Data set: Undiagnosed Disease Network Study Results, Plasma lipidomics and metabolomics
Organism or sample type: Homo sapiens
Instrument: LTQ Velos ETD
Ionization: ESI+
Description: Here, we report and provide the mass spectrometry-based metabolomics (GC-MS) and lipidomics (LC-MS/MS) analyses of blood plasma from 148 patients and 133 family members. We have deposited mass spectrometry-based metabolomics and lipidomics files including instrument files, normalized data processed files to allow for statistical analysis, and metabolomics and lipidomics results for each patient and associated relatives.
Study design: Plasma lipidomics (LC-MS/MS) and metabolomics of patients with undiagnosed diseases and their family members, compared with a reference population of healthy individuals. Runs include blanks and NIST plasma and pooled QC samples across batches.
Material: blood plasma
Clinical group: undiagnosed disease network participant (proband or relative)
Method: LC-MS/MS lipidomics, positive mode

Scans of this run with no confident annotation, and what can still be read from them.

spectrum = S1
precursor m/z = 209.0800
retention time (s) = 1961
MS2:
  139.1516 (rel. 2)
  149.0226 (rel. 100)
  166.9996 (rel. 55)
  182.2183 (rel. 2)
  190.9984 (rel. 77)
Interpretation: Likely formula C11H12O4 ([M+H]+, ion C11H13O4+). Some main peaks are unassigned, so the spectrum may be mixed.

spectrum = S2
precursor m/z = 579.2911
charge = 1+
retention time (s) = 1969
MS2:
  95.0851 (rel. 100) <C7H11+>
  96.0885 (rel. 15)
  97.1009 (rel. 47) <C7H13+>
  109.1008 (rel. 79) <C8H13+>
  110.1039 (rel. 12)
  111.1168 (rel. 21) <C8H15+>
  121.1007 (rel. 33) <C9H13+>
  123.1164 (rel. 54) <C9H15+>
  135.1169 (rel. 32) <C10H15+>
  136.1205 (rel. 10)
  137.1322 (rel. 19) <C10H17+>
  145.8580 (rel. 7)
  151.1471 (rel. 13) <C11H19+>
  177.1643 (rel. 7) <C13H21+>
  239.2368 (rel. 32) <C16H31O+>
  240.2389 (rel. 10)
  252.0013 (rel. 7)
  265.2483 (rel. 8)
  266.2564 (rel. 23)
  267.2680 (rel. 12) <C18H35O+>
  301.1401 (rel. 79) <C16H22NaO4+>
  357.1442 (rel. 10) <C22H22NaO3+>
  437.2514 (rel. 8)
  460.2390 (rel. 7)
  464.2489 (rel. 7)
  469.3273 (rel. 9)
  512.1775 (rel. 8)
  559.1537 (rel. 7)
Interpretation: Best ion formula, uncertain: C32H44NaO8+. Another ion of the same compound would help confirm this. (p = 0.56)

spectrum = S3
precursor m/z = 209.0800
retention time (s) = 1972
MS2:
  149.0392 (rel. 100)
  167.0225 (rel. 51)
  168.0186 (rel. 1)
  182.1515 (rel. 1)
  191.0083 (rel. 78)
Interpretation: Best ion formula, uncertain: C11H13O4+. This scan alone may not settle the call. Some main peaks are unassigned, so the spectrum may be mixed.

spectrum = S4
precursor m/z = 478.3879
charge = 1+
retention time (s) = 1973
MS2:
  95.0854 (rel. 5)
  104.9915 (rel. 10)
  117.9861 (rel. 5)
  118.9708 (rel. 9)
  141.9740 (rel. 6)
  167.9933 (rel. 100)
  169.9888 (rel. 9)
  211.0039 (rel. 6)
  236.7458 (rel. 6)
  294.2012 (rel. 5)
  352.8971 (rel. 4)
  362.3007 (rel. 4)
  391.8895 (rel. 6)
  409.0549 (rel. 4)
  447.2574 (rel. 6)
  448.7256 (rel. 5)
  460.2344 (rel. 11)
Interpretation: Best ion formula, uncertain: C29H52NO4+. This scan alone may not settle the call.

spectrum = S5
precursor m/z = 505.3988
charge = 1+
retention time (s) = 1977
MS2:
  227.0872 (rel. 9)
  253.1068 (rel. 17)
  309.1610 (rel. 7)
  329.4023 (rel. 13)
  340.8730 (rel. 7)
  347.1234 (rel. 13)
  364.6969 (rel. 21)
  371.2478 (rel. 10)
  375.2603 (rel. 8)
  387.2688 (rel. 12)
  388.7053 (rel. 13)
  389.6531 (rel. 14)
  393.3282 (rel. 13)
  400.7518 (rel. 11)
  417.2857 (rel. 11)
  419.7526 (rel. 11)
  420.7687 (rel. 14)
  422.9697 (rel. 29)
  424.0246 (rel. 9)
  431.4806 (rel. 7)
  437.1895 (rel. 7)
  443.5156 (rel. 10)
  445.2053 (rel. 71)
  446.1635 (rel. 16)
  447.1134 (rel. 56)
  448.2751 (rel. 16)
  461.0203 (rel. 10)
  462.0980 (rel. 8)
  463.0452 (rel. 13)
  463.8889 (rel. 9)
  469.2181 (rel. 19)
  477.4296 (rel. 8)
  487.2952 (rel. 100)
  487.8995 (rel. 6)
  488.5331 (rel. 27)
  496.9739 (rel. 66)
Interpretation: Best ion formula, uncertain: C30H53N2O4+. This scan alone may not settle the call.

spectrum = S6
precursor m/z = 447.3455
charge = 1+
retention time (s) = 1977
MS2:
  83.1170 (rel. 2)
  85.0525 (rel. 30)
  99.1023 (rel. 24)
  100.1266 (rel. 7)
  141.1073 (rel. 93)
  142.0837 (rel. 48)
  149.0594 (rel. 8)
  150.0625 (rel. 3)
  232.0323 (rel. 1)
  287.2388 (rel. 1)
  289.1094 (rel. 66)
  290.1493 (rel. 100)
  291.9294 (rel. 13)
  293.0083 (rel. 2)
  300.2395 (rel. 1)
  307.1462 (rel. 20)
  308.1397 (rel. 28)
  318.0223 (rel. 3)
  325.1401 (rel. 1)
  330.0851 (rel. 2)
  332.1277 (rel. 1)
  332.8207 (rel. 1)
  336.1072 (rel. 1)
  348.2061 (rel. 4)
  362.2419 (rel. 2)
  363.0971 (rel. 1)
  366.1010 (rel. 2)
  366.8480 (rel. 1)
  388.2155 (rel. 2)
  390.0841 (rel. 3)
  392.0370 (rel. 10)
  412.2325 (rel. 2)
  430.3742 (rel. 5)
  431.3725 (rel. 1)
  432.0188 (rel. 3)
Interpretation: Best ion formula, uncertain: C28H47O4+. Some main peaks are unassigned, so the spectrum may be mixed.

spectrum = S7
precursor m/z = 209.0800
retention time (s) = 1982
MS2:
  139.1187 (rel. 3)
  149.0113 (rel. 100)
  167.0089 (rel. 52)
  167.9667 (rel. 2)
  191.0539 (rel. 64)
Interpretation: Best ion formula, uncertain: C11H13O4+. Some main peaks are unassigned, so the spectrum may be mixed.

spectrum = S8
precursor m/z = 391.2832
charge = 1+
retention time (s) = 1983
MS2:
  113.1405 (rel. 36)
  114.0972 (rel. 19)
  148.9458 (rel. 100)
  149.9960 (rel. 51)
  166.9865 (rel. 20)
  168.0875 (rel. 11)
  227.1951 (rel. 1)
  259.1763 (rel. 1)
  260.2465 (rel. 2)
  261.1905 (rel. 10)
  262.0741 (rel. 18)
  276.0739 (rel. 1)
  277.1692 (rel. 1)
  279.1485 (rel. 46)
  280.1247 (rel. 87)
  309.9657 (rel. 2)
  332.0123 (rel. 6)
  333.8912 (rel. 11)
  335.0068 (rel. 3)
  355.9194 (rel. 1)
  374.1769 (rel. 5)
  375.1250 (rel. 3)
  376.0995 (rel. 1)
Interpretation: Best ion formula, uncertain: C24H39O4+. This scan alone may not settle the call. Some main peaks are unassigned, so the spectrum may be mixed.

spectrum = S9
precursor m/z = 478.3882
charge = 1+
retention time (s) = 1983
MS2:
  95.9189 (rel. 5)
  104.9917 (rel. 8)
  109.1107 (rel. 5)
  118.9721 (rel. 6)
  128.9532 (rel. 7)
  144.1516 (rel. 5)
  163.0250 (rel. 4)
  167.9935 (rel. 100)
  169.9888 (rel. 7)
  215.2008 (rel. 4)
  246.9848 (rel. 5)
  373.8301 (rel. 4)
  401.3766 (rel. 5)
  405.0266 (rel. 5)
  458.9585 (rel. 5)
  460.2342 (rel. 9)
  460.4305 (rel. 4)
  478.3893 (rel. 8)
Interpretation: Best ion formula, uncertain: C29H52NO4+. This scan alone may not settle the call.

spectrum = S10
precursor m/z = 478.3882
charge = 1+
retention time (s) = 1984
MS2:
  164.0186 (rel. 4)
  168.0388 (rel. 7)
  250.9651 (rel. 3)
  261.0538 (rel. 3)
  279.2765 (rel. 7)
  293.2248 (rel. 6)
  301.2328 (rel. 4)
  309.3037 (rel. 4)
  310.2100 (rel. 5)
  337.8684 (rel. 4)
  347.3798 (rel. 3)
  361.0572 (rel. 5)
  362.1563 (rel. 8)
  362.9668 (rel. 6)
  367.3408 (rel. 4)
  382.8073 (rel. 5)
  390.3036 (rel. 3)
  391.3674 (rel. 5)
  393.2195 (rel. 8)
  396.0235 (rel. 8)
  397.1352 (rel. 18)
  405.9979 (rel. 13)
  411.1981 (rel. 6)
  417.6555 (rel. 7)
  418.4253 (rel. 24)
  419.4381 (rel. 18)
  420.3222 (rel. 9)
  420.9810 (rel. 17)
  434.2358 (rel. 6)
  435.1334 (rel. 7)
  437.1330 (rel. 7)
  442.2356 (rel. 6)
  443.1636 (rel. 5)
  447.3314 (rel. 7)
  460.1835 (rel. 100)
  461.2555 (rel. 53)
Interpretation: Best ion formula, uncertain: C29H52NO4+. This scan alone may not settle the call. Some main peaks are unassigned, so the spectrum may be mixed.

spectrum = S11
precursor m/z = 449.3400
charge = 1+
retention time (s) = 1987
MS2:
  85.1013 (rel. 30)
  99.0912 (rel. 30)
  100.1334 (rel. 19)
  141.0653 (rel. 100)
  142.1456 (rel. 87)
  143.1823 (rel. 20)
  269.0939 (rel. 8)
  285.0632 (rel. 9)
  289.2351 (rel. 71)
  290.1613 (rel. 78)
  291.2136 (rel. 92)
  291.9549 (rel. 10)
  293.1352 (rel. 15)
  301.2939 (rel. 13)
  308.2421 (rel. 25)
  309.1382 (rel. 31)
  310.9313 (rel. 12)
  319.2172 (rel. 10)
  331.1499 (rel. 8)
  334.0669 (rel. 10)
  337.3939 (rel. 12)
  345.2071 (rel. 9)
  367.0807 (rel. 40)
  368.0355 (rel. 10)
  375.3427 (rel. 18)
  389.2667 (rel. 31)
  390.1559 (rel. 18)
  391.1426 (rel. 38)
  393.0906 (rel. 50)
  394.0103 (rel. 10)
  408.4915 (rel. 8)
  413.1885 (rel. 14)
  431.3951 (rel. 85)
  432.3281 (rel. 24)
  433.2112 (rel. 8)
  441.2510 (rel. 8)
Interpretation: Low-mass fragments fit 141.0653 C6H9N2O2+, 99.0912 C5H11N2+, 85.1013 C6H13+.

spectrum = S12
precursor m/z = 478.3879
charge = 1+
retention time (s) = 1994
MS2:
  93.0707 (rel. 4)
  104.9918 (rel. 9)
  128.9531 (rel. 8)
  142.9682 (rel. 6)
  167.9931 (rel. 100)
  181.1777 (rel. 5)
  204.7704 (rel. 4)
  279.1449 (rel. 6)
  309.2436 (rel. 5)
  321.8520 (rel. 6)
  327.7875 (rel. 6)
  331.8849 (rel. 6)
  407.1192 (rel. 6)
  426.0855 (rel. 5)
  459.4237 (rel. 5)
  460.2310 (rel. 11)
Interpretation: Best ion formula, uncertain: C29H52NO4+. This scan alone may not settle the call.

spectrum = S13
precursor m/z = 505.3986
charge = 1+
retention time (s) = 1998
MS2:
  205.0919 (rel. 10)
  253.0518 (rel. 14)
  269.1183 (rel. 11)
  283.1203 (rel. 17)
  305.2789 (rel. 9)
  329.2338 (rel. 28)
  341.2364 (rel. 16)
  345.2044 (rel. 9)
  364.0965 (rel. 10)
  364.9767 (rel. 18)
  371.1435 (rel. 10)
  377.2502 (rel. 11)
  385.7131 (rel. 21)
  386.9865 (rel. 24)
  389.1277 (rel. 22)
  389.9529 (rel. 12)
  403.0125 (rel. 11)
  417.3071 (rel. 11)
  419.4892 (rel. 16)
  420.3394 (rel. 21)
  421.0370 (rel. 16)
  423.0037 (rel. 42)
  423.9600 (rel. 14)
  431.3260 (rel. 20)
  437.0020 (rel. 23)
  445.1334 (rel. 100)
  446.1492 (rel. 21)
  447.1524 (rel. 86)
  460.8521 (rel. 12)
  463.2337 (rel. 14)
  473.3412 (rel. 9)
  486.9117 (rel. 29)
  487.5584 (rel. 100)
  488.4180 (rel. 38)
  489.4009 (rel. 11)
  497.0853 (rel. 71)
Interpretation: Best ion formula, uncertain: C30H53N2O4+. This scan alone may not settle the call.

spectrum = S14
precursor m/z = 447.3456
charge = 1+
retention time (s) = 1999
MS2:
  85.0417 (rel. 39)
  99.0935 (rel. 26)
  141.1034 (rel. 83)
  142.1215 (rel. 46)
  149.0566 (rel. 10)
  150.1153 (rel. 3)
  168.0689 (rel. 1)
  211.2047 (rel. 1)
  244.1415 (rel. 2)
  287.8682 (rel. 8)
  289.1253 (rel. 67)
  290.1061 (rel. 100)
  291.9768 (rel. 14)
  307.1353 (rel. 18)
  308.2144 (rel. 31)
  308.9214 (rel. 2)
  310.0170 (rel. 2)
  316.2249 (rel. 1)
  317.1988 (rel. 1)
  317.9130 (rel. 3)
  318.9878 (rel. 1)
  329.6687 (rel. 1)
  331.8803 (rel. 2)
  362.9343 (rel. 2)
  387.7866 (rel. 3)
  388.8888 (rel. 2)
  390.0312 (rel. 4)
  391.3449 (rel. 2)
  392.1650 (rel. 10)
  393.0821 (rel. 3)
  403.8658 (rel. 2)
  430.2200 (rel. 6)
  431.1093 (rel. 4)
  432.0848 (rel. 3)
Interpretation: Best ion formula, uncertain: C28H47O4+. This scan alone may not settle the call. Some main peaks are unassigned, so the spectrum may be mixed.

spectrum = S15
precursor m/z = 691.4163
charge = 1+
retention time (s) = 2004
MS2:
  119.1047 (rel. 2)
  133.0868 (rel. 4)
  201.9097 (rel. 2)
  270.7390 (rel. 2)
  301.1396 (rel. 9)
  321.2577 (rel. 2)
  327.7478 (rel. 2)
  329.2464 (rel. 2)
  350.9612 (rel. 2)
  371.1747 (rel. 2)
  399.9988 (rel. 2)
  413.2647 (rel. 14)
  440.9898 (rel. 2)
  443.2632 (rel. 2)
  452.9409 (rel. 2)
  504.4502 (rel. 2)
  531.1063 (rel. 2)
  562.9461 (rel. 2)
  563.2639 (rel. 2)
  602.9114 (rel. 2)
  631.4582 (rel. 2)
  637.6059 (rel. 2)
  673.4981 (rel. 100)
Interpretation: Best ion formula, uncertain: C40H60NaO8+. This scan alone may not settle the call. Some main peaks are unassigned, so the spectrum may be mixed.

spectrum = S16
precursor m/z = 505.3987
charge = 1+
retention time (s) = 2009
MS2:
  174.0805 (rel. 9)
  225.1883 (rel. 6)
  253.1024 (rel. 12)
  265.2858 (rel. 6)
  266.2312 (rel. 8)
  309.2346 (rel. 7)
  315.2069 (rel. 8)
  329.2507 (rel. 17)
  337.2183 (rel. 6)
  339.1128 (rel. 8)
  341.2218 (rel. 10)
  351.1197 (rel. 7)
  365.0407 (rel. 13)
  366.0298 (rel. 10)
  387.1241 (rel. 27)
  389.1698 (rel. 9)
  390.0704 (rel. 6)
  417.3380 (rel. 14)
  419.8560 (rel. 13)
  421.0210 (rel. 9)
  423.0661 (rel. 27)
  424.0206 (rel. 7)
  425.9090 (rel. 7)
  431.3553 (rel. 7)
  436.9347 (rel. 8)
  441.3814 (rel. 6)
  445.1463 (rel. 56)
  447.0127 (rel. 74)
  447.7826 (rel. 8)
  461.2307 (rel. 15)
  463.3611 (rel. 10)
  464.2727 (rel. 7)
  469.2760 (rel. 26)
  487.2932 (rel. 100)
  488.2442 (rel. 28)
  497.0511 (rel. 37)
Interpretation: Best ion formula, uncertain: C30H53N2O4+. This scan alone may not settle the call. Some main peaks are unassigned, so the spectrum may be mixed.
